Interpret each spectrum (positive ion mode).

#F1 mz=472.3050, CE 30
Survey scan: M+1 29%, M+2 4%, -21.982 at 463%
(98.022, 1) [C2H5NNaO2+]  (118.070, 1)  (118.081, 1)  (397.273, 1) [C24H38NaO3+]  (454.294, 5) [C26H41NNaO4+]  (472.305, 100) [precursor]
Identity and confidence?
[M+Na]+ of C26H43NO5; best candidate, uncertain: glycodeoxycholic acid, CC(CCC(=O)NCC(=O)O)C1CCC2C3CCC4CC(O)CCC4(C)C3CC(O)C12C. (p = 0.55). Elutes at 0.6 min.
Possible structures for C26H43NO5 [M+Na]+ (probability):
  glycodeoxycholic acid, CC(CCC(=O)NCC(=O)O)C1CCC2C3CCC4CC(O)CCC4(C)C3CC(O)C12C, p=0.55
  Glycoursodeoxycholic acid, CC(CCC(=O)NCC(=O)O)C1CCC2C3C(O)CC4CC(O)CCC4(C)C3CCC12C, p=0.07
  Glycohyodeoxycholic acid, CC(CCC(=O)NCC(=O)O)C1CCC2C3CC(O)C4CC(O)CCC4(C)C3CCC12C, p=0.04
  not listed, p=0.34

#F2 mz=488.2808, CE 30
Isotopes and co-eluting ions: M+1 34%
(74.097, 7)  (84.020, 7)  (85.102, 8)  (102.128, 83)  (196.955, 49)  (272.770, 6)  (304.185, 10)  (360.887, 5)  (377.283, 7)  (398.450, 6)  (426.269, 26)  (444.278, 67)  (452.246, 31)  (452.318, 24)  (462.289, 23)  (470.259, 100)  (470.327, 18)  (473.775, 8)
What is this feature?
Fragments with one fitting formula: 102.128 C6H16N+, 85.102 C6H13+, 74.097 C4H12N+. Elutes at 0.6 min.

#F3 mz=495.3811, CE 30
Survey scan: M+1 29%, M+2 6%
(76.040, 5) [C2H6NO2+]  (197.131, 4)  (215.180, 5) [C16H23+]  (321.259, 8)  (339.269, 16)  (414.302, 100) [C26H40NO3+]  (432.312, 14) [C26H42NO4+]  (450.324, 8) [C26H44NO5+]
What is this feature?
Ion C28H51N2O5+, likely [M+NH4]+ of C28H47NO5; structure open. (p = 0.74). Elutes at 0.6 min.
Possible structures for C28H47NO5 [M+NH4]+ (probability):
  CCOC(=O)CNC(=O)CCC(C)C1CCC2C3CCC4CC(O)CCC4(C)C3CC(O)C12C, p=0.06
  CCOC(=O)CNC(=O)CCC(C)C1CCC2C3C(O)CC4CC(O)CCC4(C)C3CCC12C, p=0.06
  CCOC1CCC2(C)C(C1)CC(O)C1C2CCC2(C)C(C(C)CCC(=O)NCC(=O)O)CCC12 (in silico), p=0.03
  not listed, p=0.85

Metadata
MS platform: Thermo Q Exactive Plus Orbitrap
Sample: run type: pooled QC; method: CSH, positive mode; material: Jejunum
Data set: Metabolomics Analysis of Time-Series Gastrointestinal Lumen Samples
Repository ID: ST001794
